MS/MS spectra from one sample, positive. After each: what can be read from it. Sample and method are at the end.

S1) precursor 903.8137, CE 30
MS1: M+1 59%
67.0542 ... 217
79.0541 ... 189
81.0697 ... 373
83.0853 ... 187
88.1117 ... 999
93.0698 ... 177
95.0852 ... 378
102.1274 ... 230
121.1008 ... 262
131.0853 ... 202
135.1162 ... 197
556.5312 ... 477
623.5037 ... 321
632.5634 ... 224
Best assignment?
Fragments with one fitting formula: 135.1162 C10H15+, 131.0853 C10H11+, 121.1008 C9H13+, 102.1274 C6H16N+, 95.0852 C7H11+, 93.0698 C7H9+, 88.1117 C5H14N+, 83.0853 C6H11+, 81.0697 C6H9+, 79.0541 C6H7+, 67.0542 C5H7+. Elutes at 24.4 min.

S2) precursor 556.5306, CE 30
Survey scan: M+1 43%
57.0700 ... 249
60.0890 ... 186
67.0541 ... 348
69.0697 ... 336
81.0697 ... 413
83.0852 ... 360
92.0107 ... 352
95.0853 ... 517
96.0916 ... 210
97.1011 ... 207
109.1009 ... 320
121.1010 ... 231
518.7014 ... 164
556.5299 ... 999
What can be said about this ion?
Fragments with one fitting formula: 121.1010 C9H13+, 109.1009 C8H13+, 97.1011 C7H13+, 95.0853 C7H11+, 83.0852 C6H11+, 81.0697 C6H9+, 69.0697 C5H9+, 67.0541 C5H7+, 57.0700 C4H9+. Candidate ion formulas, none certain: C34H70NO4+ (score 0.47, explains 68%). Elutes at 24.4 min.

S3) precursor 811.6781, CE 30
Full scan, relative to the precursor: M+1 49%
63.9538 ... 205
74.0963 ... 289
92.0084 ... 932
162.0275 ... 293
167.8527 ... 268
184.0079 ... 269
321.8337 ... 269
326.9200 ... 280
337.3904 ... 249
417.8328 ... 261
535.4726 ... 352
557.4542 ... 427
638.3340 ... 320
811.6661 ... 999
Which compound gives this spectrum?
The ion is C50H92NaO6+. Another ion of the same compound would help confirm this. Elutes at 24.4 min.

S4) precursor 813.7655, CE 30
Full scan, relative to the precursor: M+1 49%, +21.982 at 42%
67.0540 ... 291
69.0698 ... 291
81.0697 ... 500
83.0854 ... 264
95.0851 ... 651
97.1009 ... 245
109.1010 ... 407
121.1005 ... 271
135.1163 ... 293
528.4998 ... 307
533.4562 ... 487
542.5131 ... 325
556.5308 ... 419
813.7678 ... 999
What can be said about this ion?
Fragments with one fitting formula: 135.1163 C10H15+, 121.1005 C9H13+, 109.1010 C8H13+, 97.1009 C7H13+, 95.0851 C7H11+, 83.0854 C6H11+, 81.0697 C6H9+, 69.0698 C5H9+, 67.0540 C5H7+. Elutes at 24.5 min.

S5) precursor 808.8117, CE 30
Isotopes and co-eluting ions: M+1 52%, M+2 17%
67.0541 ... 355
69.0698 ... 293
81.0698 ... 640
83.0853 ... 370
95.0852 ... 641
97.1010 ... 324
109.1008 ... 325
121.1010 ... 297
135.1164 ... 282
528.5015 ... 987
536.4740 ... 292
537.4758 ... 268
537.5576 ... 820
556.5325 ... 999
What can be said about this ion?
Fragments with one fitting formula: 135.1164 C10H15+, 121.1010 C9H13+, 109.1008 C8H13+, 97.1010 C7H13+, 95.0852 C7H11+, 83.0853 C6H11+, 81.0698 C6H9+, 69.0698 C5H9+, 67.0541 C5H7+. Elutes at 24.4 min.

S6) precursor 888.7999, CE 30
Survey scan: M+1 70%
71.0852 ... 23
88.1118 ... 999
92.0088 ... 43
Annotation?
Best ion formula, uncertain: C56H106NO6+. Elutes at 24.3 min.

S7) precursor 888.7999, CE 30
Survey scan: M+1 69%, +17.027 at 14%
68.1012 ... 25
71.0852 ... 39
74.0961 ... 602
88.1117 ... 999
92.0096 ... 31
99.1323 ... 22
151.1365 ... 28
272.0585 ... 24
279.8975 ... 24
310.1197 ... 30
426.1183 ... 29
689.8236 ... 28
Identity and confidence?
Best ion formula, uncertain: C56H106NO6+. Elutes at 24.4 min.

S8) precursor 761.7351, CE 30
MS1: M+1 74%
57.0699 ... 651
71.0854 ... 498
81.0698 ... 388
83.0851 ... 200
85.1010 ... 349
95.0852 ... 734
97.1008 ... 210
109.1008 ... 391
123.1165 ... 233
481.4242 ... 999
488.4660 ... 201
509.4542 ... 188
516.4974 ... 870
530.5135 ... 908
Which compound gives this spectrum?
Fragments with one fitting formula: 123.1165 C9H15+, 109.1008 C8H13+, 97.1008 C7H13+, 95.0852 C7H11+, 85.1010 C6H13+, 83.0851 C6H11+, 81.0698 C6H9+, 71.0854 C5H11+, 57.0699 C4H9+. Elutes at 24.3 min.

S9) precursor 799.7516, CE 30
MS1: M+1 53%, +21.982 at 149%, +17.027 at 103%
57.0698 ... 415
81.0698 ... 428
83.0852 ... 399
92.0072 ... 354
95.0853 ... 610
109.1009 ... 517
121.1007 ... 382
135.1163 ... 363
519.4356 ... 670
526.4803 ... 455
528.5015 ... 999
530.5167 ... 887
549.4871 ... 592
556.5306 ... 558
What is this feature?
Fragments with one fitting formula: 135.1163 C10H15+, 121.1007 C9H13+, 109.1009 C8H13+, 95.0853 C7H11+, 83.0852 C6H11+, 81.0698 C6H9+, 57.0698 C4H9+. Elutes at 24.3 min.

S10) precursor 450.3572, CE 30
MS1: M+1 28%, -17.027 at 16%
60.0809 ... 999 C3H10N+
88.1121 ... 23
92.0103 ... 21
118.1115 ... 20
149.0232 ... 93 C8H5O3+
189.9030 ... 22
232.2104 ... 23
324.9631 ... 24
340.9106 ... 22
355.3069 ... 22
What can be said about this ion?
Best ion formula, uncertain: C27H48NO4+. This scan alone may not settle the call. Elutes at 24.2 min.

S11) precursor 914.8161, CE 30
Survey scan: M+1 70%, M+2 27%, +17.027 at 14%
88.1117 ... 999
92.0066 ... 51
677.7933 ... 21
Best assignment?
Best ion formula, uncertain: C58H108NO6+. Class: Glycerolipids. Elutes at 24.3 min.

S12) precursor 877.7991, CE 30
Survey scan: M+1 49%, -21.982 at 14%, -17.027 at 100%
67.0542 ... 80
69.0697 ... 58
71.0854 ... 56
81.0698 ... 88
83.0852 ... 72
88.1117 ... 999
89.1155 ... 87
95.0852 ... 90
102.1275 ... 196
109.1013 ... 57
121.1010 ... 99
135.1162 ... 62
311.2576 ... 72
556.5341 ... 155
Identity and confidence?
Fragments with one fitting formula: 135.1162 C10H15+, 121.1010 C9H13+, 109.1013 C8H13+, 102.1275 C6H16N+, 95.0852 C7H11+, 88.1117 C5H14N+, 83.0852 C6H11+, 81.0698 C6H9+, 71.0854 C5H11+, 69.0697 C5H9+, 67.0542 C5H7+. Elutes at 24.4 min.

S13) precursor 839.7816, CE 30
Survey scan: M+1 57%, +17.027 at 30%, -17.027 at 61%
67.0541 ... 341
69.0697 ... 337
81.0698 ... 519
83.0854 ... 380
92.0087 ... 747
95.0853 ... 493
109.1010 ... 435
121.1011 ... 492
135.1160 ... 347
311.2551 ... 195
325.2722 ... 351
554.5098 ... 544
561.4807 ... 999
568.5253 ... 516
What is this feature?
Fragments with one fitting formula: 135.1160 C10H15+, 121.1011 C9H13+, 109.1010 C8H13+, 95.0853 C7H11+, 83.0854 C6H11+, 81.0698 C6H9+, 69.0697 C5H9+, 67.0541 C5H7+. Elutes at 24.3 min.

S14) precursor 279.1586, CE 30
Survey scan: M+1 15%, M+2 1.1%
57.0699 ... 52 C4H9+
71.0854 ... 54 C5H11+
149.0230 ... 999 C8H5O3+
167.0335 ... 30
What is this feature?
[M+H]+ of C16H22O4; best candidate, uncertain: MEHP, CCCCC(CC)COC(=O)c1ccccc1C(=O)O. Class: Benzene and substituted derivatives. Elutes at 24.4 min.
Ranked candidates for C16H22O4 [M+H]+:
  66% MEHP, CCCCC(CC)COC(=O)c1ccccc1C(=O)O
  4% Octyl hydrogen phthalate, CCCCCCCCOC(=O)c1ccccc1C(=O)O
  30% something else

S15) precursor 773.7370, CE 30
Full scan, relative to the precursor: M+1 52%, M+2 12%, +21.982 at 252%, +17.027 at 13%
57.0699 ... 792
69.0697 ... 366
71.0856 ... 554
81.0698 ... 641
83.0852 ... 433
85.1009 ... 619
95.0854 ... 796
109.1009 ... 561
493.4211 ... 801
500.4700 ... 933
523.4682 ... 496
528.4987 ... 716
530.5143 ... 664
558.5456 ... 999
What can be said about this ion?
Fragments with one fitting formula: 109.1009 C8H13+, 95.0854 C7H11+, 85.1009 C6H13+, 83.0852 C6H11+, 81.0698 C6H9+, 71.0856 C5H11+, 69.0697 C5H9+, 57.0699 C4H9+. Elutes at 24.2 min.

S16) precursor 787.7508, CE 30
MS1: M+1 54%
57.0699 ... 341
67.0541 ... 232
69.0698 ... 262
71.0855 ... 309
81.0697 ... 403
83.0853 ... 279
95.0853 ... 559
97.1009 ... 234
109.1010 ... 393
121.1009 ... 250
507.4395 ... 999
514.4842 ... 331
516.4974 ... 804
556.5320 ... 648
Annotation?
Fragments with one fitting formula: 121.1009 C9H13+, 109.1010 C8H13+, 97.1009 C7H13+, 95.0853 C7H11+, 83.0853 C6H11+, 81.0697 C6H9+, 71.0855 C5H11+, 69.0698 C5H9+, 67.0541 C5H7+, 57.0699 C4H9+. Elutes at 24.4 min.

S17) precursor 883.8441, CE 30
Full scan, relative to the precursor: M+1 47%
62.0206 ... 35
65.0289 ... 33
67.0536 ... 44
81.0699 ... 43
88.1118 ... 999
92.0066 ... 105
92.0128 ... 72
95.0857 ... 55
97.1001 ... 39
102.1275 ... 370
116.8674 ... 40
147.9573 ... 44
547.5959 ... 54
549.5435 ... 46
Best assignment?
Fragments with one fitting formula: 102.1275 C6H16N+, 95.0857 C7H11+, 88.1118 C5H14N+. Elutes at 24.3 min.

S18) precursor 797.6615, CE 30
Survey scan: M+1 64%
57.0700 ... 198 C4H9+
81.0696 ... 264 C6H9+
83.0855 ... 196 C6H11+
92.0086 ... 281
95.0853 ... 227 C7H11+
109.1011 ... 199 C8H13+
121.1010 ... 186 C9H13+
519.4418 ... 197
541.4199 ... 244 C33H58NaO4+
543.4449 ... 254
549.4789 ... 181
571.4688 ... 310
756.7174 ... 187
797.6617 ... 999 C49H90NaO6+ (precursor)
Identity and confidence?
Ion C49H90NaO6+, likely [M+Na]+ of C49H90O6; structure open. This scan alone may not settle the call. Elutes at 24.4 min.

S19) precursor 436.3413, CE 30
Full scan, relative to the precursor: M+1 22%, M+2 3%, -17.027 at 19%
57.0699 ... 86 C4H9+
71.0854 ... 159 C5H11+
88.1118 ... 22
89.0595 ... 21
92.0064 ... 24
92.0114 ... 43
149.0229 ... 999 C8H5O3+
167.0335 ... 127 C8H7O4+
172.0311 ... 22
Which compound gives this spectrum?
Ion C26H46NO4+, likely [M+NH4]+ of C26H42O4; structure open. Class: Benzene and substituted derivatives. Elutes at 24.2 min.
Ranked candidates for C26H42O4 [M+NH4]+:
  11% Dinonyl phthalate, CCCCCCCCCOC(=O)c1ccccc1C(=O)OCCCCCCCCC
  5% Octyl decyl phthalate, CCCCCCCCCCOC(=O)c1ccccc1C(=O)OCCCCCCCC
  4% 1-O-heptyl 2-O-undecyl benzene-1,2-dicarboxylate, CCCCCCCCCCCOC(=O)c1ccccc1C(=O)OCCCCCCC
  3% bis(2-ethylheptyl) benzene-1,2-dicarboxylate, CCCCCC(CC)COC(=O)c1ccccc1C(=O)OCC(CC)CCCCC
  77% something else

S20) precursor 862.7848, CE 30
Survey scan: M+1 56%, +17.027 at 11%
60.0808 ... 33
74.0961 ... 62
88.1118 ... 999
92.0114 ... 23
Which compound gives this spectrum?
Best ion formula, uncertain: C54H104NO6+. Elutes at 24.3 min.

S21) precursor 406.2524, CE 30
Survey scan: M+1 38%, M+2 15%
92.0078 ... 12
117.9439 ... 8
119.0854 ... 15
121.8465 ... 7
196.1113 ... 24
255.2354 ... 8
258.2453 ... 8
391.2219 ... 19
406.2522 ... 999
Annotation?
The ion is C30H32N+. This scan alone may not settle the call. Elutes at 24.3 min.

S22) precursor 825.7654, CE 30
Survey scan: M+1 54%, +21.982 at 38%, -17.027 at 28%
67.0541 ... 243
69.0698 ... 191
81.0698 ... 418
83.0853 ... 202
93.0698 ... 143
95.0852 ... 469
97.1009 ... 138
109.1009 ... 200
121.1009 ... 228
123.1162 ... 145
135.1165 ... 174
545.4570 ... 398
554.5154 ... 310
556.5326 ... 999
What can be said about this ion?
Fragments with one fitting formula: 135.1165 C10H15+, 123.1162 C9H15+, 121.1009 C9H13+, 109.1009 C8H13+, 97.1009 C7H13+, 95.0852 C7H11+, 93.0698 C7H9+, 83.0853 C6H11+, 81.0698 C6H9+, 69.0698 C5H9+, 67.0541 C5H7+. Elutes at 24.3 min.

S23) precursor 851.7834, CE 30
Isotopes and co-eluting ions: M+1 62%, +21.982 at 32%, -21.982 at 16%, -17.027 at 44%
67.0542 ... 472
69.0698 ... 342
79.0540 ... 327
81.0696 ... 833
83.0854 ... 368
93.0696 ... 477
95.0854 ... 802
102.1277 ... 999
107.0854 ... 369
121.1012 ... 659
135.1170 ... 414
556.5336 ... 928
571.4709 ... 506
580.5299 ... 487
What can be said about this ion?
Fragments with one fitting formula: 135.1170 C10H15+, 121.1012 C9H13+, 107.0854 C8H11+, 102.1277 C6H16N+, 95.0854 C7H11+, 93.0696 C7H9+, 83.0854 C6H11+, 81.0696 C6H9+, 79.0540 C6H7+, 69.0698 C5H9+, 67.0542 C5H7+. Elutes at 24.3 min.

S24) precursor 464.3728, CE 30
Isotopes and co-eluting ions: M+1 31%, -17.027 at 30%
74.0963 ... 999 C4H12N+
Annotation?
Best ion formula, uncertain: C28H50NO4+. Elutes at 24.4 min.

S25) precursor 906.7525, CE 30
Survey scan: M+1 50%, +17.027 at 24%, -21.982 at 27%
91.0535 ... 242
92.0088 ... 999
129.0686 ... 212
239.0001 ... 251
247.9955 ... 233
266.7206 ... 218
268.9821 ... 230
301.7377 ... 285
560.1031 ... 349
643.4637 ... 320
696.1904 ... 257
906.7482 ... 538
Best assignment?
Best ion formula, uncertain: C58H100NO6+. This scan alone may not settle the call. Some main peaks are unassigned, so the spectrum may be mixed. Elutes at 24.3 min.

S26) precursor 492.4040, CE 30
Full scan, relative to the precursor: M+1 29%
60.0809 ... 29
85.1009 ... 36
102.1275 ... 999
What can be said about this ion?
Best ion formula, uncertain: C30H54NO4+. Elutes at 24.4 min.

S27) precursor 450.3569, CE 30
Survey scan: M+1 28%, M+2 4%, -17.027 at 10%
57.0698 ... 25
60.0809 ... 999 C3H10N+
71.0854 ... 23
88.1122 ... 24
92.0073 ... 61
149.0231 ... 114 C8H5O3+
What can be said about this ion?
The ion is C27H48NO4+. This scan alone may not settle the call. Elutes at 24.5 min.

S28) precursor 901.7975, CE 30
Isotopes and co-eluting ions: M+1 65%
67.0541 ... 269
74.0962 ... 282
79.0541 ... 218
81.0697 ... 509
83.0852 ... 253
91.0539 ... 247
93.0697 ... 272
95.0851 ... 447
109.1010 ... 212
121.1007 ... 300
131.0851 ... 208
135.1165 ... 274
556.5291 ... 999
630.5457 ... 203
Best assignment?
Fragments with one fitting formula: 135.1165 C10H15+, 131.0851 C10H11+, 121.1007 C9H13+, 109.1010 C8H13+, 95.0851 C7H11+, 93.0697 C7H9+, 91.0539 C7H7+, 83.0852 C6H11+, 81.0697 C6H9+, 79.0541 C6H7+, 74.0962 C4H12N+, 67.0541 C5H7+. Commonly read as 91.0539 (benzyl or tropylium), though other structures fit. Elutes at 24.3 min.

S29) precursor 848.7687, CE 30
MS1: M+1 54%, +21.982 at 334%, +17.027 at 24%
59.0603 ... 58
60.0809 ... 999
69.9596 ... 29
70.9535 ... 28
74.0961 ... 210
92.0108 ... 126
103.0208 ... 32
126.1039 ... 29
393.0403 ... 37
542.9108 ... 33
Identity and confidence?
Best ion formula, uncertain: C53H102NO6+. Elutes at 24.4 min.

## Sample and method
Sample origin: Mus musculus
Acquired on: Thermo Q Exactive Orbitrap
Cobalamin: 500 nM
Strain: 3T3-L1
Genotype: Bckdha knockout
Material: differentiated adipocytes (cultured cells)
Treatment: iso-FA 16:0[D7] tracer
Dose: 100 uM
Time: 96 h
Dataset: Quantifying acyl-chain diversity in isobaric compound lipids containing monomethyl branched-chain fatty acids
